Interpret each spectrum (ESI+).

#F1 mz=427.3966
77.0058:2[C2H5OS+] 81.0701:3[C6H9+] 83.0857:11[C6H11+] 84.0446:4 85.1015:6[C6H13+] 87.0265:4[C4H7S+] 95.0856:3[C7H11+] 97.1014:11[C7H13+] 101.0422:1[C5H9S+] 102.0550:1 109.1015:3[C8H13+] 111.1172:4[C8H15+] 383.3743:5 427.3971:100[C27H55OS+ precursor]
Annotation: Tentative composition C27H55OS+. Estimated probability 0.55. It comes off at 7.6 min.

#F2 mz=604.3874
87.0443:36[C4H7O2+] 121.0649:16[C8H9O+] 163.0759:13[C10H11O2+] 177.1277:100[C12H17O+ (piece *Cc1cc(C)c(O)c(C(C)(C)C)c1)] 207.1019:60[C12H15O3+] 219.1384:6[C14H19O2+ (piece *C(=O)CCc1cc(C)c(O)c(C(C)(C)C)c1)] 263.1642:71[C16H23O3+ (piece *CCOC(=O)CCc1cc(C)c(O)c(C(C)(C)C)c1)] 475.2319:5[C26H35O8+]
Annotation: [M+NH4]+ of C34H50O8, probably Cc1cc(CCC(=O)OCCOCCOCCOC(=O)CCc2cc(C)c(O)c(C(C)(C)C)c2)cc(C(C)(C)C)c1O. Class: Benzene and substituted derivatives. Estimated probability 0.84. It comes off at 7.6 min.
Structure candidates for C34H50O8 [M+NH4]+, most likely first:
Cc1cc(CCC(=O)OCCOCCOCCOC(=O)CCc2cc(C)c(O)c(C(C)(C)C)c2)cc(C(C)(C)C)c1O 0.84
not listed 0.16

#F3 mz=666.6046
83.0858:7[C6H11+] 85.1013:24[C6H13+] 89.0599:6 117.0910:10[C6H13O2+] 165.1275:10[C11H17O+] 249.1859:10[C16H25O2+] 277.1800:25[C17H25O3+] 283.2631:7[C18H35O2+] 437.3409:10 438.3446:28 463.4131:22[C30H55O3+] 519.4771:100[C34H63O3+] 547.4707:22 666.5952:25
Annotation: Tentative composition C41H80NO5+. Estimated probability 0.64. It comes off at 7.5 min.

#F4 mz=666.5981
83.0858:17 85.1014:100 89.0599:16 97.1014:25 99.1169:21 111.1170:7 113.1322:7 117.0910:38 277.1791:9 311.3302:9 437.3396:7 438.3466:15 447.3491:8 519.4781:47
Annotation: Low-mass fragments fit 113.1322 C8H17+, 111.1170 C8H15+, 99.1169 C7H15+, 97.1014 C7H13+, 89.0599 C4H9O2+, 85.1014 C6H13+, 83.0858 C6H11+. It comes off at 7.5 min.

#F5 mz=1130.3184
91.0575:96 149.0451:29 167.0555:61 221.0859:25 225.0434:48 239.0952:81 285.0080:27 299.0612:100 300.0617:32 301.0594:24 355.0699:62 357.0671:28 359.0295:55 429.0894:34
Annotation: Likely siloxane background ion. Estimated probability 0.95. It comes off at 7.6 min.

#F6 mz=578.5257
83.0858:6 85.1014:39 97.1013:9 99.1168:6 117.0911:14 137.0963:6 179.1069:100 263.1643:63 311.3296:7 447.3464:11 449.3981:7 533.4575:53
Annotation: Ranked ion formulas (unconfirmed): C35H68N3O3+ 0.29. Low-mass fragments fit 137.0963 C9H13O+, 99.1168 C7H15+, 97.1013 C7H13+, 85.1014 C6H13+, 83.0858 C6H11+. It comes off at 7.6 min.

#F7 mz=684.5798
81.0701:31[C6H9+] 95.0857:17[C7H11+] 97.1013:12[C7H13+] 99.0442:14[C5H7O2+] 109.1012:13[C8H13+] 199.1330:25[C11H19O3+] 215.1286:23[C11H19O4+] 217.1310:13 230.1391:15[C11H20NO4+] 283.2633:100[C18H35O2+] 284.2673:7 411.3098:31[C24H43O5+] 426.3596:12[C25H48NO4+] 523.4724:21[C33H63O4+]
Annotation: Tentative composition C40H78NO7+. Estimated probability 0.51. It comes off at 7.4 min.

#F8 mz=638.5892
81.0702:76[C6H9+] 93.0701:33[C7H9+] 95.0857:100[C7H11+] 107.0858:54[C8H11+] 109.1014:96[C8H13+] 121.1013:49[C9H13+] 123.1168:56[C9H15+] 133.1011:33[C10H13+] 135.1170:58[C10H15+] 149.1328:48[C11H17+] 163.1483:37[C12H19+] 283.2635:60[C18H35O2+] 311.2935:52[C20H39O2+] 519.4777:37[C37H61N+•]
Annotation: Tentative composition C43H76NO2+. Estimated probability 0.81. It comes off at 7.4 min.

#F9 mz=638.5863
81.0701:58[C6H9+] 95.0856:77[C7H11+] 107.0858:38[C8H11+] 109.1014:77[C8H13+] 121.1013:41[C9H13+] 123.1168:49[C9H15+] 133.1011:30[C10H13+] 135.1169:34[C10H15+] 149.1331:31[C11H17+] 165.1276:27[C11H17O+] 277.1795:46 283.2631:71[C18H35O2+] 311.2939:37[C20H39O2+] 519.4767:100
Annotation: Ion C43H76NO2+, likely [M+NH4]+ of C43H72O2; structure open. Estimated probability 0.80. It comes off at 7.4 min.

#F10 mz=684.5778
81.0701:14[C6H9+] 87.0443:6[C4H7O2+] 95.0858:10[C7H11+] 99.0442:12[C5H7O2+] 109.1013:6[C8H13+] 199.1331:22[C11H19O3+] 215.1278:18[C11H19O4+] 217.1315:6 230.1389:14[C11H20NO4+] 233.0773:5 283.2630:100[C18H35O2+] 359.0295:7 411.3098:6[C24H43O5+] 426.3575:13[C25H48NO4+]
Annotation: Tentative composition C40H78NO7+. Estimated probability 0.51. It comes off at 7.5 min.

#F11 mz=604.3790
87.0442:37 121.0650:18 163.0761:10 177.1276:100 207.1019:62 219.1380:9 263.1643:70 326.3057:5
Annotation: Ranked ion formulas (unconfirmed): C41H50NO3+ 0.72. If right, neutral C41H49NO3, [M+H]+. Under C41H50NO3+: fragment formulas: 263.1643 C16H23O3+, 219.1380 C14H19O2+, 207.1019 C12H15O3+, 177.1276 C12H17O+, 163.0761 C10H11O2+, 121.0650 C8H9O+, 87.0442 C4H7O2+. It comes off at 7.5 min.

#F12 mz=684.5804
81.0702:69[C6H9+] 83.0857:18[C6H11+] 95.0857:52[C7H11+] 109.1015:36[C8H13+] 199.1325:20[C11H19O3+] 215.1284:33[C11H19O4+] 230.1381:19[C11H20NO4+] 283.2630:100[C18H35O2+] 411.3107:89[C24H43O5+] 425.3259:46[C25H45O5+] 439.3432:51[C26H47O5+] 473.3634:27 523.4738:42[C33H63O4+] 537.4880:50[C34H65O4+]
Annotation: Tentative composition C40H78NO7+. It comes off at 7.6 min.

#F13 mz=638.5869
81.0701:84[C6H9+] 83.0857:25[C6H11+] 93.0702:33[C7H9+] 95.0856:100[C7H11+] 107.0855:39[C8H11+] 109.1013:86[C8H13+] 119.0856:25[C9H11+] 121.1012:55[C9H13+] 123.1167:48[C9H15+] 133.1013:26[C10H13+] 135.1171:43[C10H15+] 149.1328:41[C11H17+] 283.2633:47[C18H35O2+] 311.2937:51[C20H39O2+]
Annotation: Tentative composition C43H76NO2+. Estimated probability 0.81. It comes off at 7.4 min.

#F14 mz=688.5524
81.0702:35[C6H9+] 83.0856:22[C6H11+] 85.1013:7[C6H13+] 91.0544:96[C7H7+] 95.0855:35[C7H11+] 97.1016:21[C7H13+] 109.1013:25[C8H13+] 121.1011:6[C9H13+] 123.1169:13[C9H15+] 135.1171:5[C10H15+] 137.1329:5[C10H17+] 417.3006:83[C26H41O4+] 429.2994:33[C27H41O4+] 535.4728:100[C34H63O4+]
Annotation: Ion C42H74NO6+, likely [M+NH4]+ of C42H70O6; structure open. Estimated probability 0.74. It comes off at 7.6 min.

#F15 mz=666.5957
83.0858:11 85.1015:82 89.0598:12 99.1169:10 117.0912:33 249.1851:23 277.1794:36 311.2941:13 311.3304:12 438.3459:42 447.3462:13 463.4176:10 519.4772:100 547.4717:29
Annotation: Low-mass fragments fit 117.0912 C6H13O2+, 99.1169 C7H15+, 89.0598 C4H9O2+, 85.1015 C6H13+, 83.0858 C6H11+. It comes off at 7.5 min.

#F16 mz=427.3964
77.0057:4[C2H5OS+] 81.0701:4[C6H9+] 83.0857:12[C6H11+] 84.0445:2 85.1013:6[C6H13+] 87.0264:5[C4H7S+] 95.0854:4[C7H11+] 97.1014:10[C7H13+] 101.0423:3[C5H9S+] 109.1011:2[C8H13+] 111.1168:5[C8H15+] 133.0681:1[C6H13OS+] 383.3707:5[C25H51S+ (C2H4O lost)] 427.3971:100[C27H55OS+ precursor]
Annotation: Tentative composition C27H55OS+. Estimated probability 0.55. It comes off at 7.5 min.

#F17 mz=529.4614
147.0442:50[C9H7O2+] 165.0549:100[C9H9O3+] 203.1068:28[C13H15O2+] 221.1176:69[C13H17O3+] 259.1694:57[C17H23O2+] 277.1792:4[C17H25O3+] 473.3995:5[C31H53O3+ (C4H8 lost)]
Annotation: [M+H]+ of C35H60O3; a weak lead is CCCCCCCCCCCCCCCCCCOC(=O)C=Cc1cc(C(C)(C)C)c(O)c(C(C)(C)C)c1 or something close to it. Estimated probability 0.70. It comes off at 7.4 min.
Structure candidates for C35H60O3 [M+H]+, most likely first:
CCCCCCCCCCCCCCCCCCOC(=O)C=Cc1cc(C(C)(C)C)c(O)c(C(C)(C)C)c1 0.70
not listed 0.30

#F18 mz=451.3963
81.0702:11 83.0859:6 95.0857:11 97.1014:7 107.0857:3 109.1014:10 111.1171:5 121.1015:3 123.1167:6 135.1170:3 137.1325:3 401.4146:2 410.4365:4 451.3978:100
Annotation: Ranked ion formulas (unconfirmed): C32H51O+ 0.42. Low-mass fragments fit 137.1325 C10H17+, 135.1170 C10H15+, 123.1167 C9H15+, 121.1015 C9H13+, 111.1171 C8H15+, 109.1014 C8H13+, 107.0857 C8H11+, 97.1014 C7H13+, 95.0857 C7H11+, 83.0859 C6H11+, 81.0702 C6H9+. It comes off at 7.6 min.

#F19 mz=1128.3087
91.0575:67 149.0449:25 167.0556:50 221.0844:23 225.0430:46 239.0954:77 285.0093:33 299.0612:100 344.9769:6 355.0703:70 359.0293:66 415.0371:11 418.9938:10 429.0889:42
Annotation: Likely siloxane background ion. Estimated probability 0.95. It comes off at 7.5 min.

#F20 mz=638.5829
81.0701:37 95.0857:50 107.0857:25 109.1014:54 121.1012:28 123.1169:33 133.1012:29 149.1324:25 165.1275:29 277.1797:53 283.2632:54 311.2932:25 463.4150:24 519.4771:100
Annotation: Low-mass fragments fit 149.1324 C11H17+, 133.1012 C10H13+, 123.1169 C9H15+, 121.1012 C9H13+, 109.1014 C8H13+, 107.0857 C8H11+, 95.0857 C7H11+, 81.0701 C6H9+. It comes off at 7.4 min.

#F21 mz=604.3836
87.0443:37[C4H7O2+] 121.0650:17[C8H9O+] 163.0758:12[C10H11O2+] 177.1276:100[C12H17O+ (piece *Cc1cc(C)c(O)c(C(C)(C)C)c1)] 207.1018:65[C12H15O3+] 219.1381:10[C14H19O2+ (piece *C(=O)CCc1cc(C)c(O)c(C(C)(C)C)c1)] 263.1642:73[C16H23O3+ (piece *CCOC(=O)CCc1cc(C)c(O)c(C(C)(C)C)c1)]
Annotation: [M+NH4]+ of C34H50O8, probably Cc1cc(CCC(=O)OCCOCCOCCOC(=O)CCc2cc(C)c(O)c(C(C)(C)C)c2)cc(C(C)(C)C)c1O. Class: Benzene and substituted derivatives. Estimated probability 0.85. It comes off at 7.6 min.
Structure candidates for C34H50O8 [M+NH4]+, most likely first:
Cc1cc(CCC(=O)OCCOCCOCCOC(=O)CCc2cc(C)c(O)c(C(C)(C)C)c2)cc(C(C)(C)C)c1O 0.85
not listed 0.15

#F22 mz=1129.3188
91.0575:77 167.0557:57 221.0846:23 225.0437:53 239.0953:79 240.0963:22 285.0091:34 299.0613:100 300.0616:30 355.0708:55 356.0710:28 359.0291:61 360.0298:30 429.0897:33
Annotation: Likely siloxane background ion. Estimated probability 0.95. It comes off at 7.4 min.

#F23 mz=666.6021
85.1014:15[C6H13+] 109.1012:6[C8H13+] 123.1169:6[C9H15+] 165.1273:20[C11H17O+] 249.1853:8[C16H25O2+] 277.1801:27[C17H25O3+] 311.2932:8[C20H39O2+] 437.3419:10 438.3456:26 463.4169:20[C30H55O3+] 519.4783:100[C34H63O3+] 529.4623:7 547.4705:22 666.6094:18[C41H80NO5+ precursor]
Annotation: Tentative composition C41H80NO5+. Estimated probability 0.64. It comes off at 7.6 min.

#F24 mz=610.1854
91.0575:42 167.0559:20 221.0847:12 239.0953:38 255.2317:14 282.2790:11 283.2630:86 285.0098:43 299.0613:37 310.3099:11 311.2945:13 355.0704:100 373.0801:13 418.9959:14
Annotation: Likely siloxane background ion. Estimated probability 0.95. It comes off at 7.6 min.

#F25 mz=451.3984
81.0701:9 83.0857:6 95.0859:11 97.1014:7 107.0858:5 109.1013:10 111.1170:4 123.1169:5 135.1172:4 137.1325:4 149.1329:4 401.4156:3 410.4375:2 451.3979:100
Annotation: Ranked ion formulas (unconfirmed): C29H55OS+ 0.12. Low-mass fragments fit 149.1329 C11H17+, 137.1325 C10H17+, 135.1172 C10H15+, 123.1169 C9H15+, 111.1170 C8H15+, 109.1013 C8H13+, 107.0858 C8H11+, 97.1014 C7H13+, 95.0859 C7H11+, 83.0857 C6H11+, 81.0701 C6H9+. It comes off at 7.5 min.

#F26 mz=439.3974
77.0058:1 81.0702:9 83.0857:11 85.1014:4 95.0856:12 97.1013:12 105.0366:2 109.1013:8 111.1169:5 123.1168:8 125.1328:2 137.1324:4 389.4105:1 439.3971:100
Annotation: Ranked ion formulas (unconfirmed): C28H55OS+ 0.43. Low-mass fragments fit 137.1324 C10H17+, 125.1328 C9H17+, 123.1168 C9H15+, 111.1169 C8H15+, 109.1013 C8H13+, 97.1013 C7H13+, 95.0856 C7H11+, 85.1014 C6H13+, 83.0857 C6H11+, 81.0702 C6H9+. It comes off at 7.5 min.

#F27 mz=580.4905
153.0550:7[C8H9O3+] 181.0495:7[C9H9O4+] 191.1066:5[C12H15O2+] 209.1174:91[C12H17O3+] 237.1124:100[C13H17O4+] 293.1745:21[C17H25O4+] 507.4055:9[C31H55O5+ (C4H11N lost)] 563.4667:6[C35H63O5+ (NH3 lost)] 580.4991:21[C35H66NO5+ precursor]
Annotation: Ion C35H66NO5+, likely [M+NH4]+ of C35H62O5; structure open. Estimated probability 0.86. It comes off at 7.5 min.

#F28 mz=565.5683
281.2953:29[C18H37N2+] 282.2789:93[C18H36NO+] 299.3054:21[C18H39N2O+] 309.3259:29[C20H41N2+] 310.3101:100[C20H40NO+] 327.3372:19[C20H43N2O+] 565.5634:18[C36H73N2O2+ precursor]
Annotation: [M+H]+ of C36H72N2O2; probably N-[2-(hexadecanoylamino)ethyl]octadecanamide, CCCCCCCCCCCCCCCCCC(=O)NCCNC(=O)CCCCCCCCCCCCCCC or a near isomer. Class: Fatty Acyls. Estimated probability 0.73. It comes off at 7.4 min.
Structure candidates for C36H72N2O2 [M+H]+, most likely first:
N-[2-(hexadecanoylamino)ethyl]octadecanamide, CCCCCCCCCCCCCCCCCC(=O)NCCNC(=O)CCCCCCCCCCCCCCC 0.73
not listed 0.27

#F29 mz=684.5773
81.0702:91[C6H9+] 83.0857:16[C6H11+] 95.0857:34[C7H11+] 97.1013:20[C7H13+] 109.1013:24[C8H13+] 199.1329:15[C11H19O3+] 215.1282:23[C11H19O4+] 283.2627:90[C18H35O2+] 411.3109:100[C24H43O5+] 425.3287:26[C25H45O5+] 426.3582:17[C25H48NO4+] 439.3412:49[C26H47O5+] 523.4713:61[C33H63O4+] 537.4865:14[C34H65O4+]
Annotation: Tentative composition C40H78NO7+. It comes off at 7.4 min.

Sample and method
Organism or sample type: Amycolatopsis
Acquired on: Q-Exactive
Study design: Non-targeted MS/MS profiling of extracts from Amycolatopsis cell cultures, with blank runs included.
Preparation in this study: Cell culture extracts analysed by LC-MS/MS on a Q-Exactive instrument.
Method: Q-Exactive LC-MS/MS
Material: cell culture extract
Title: Amycolatopsis Extracts
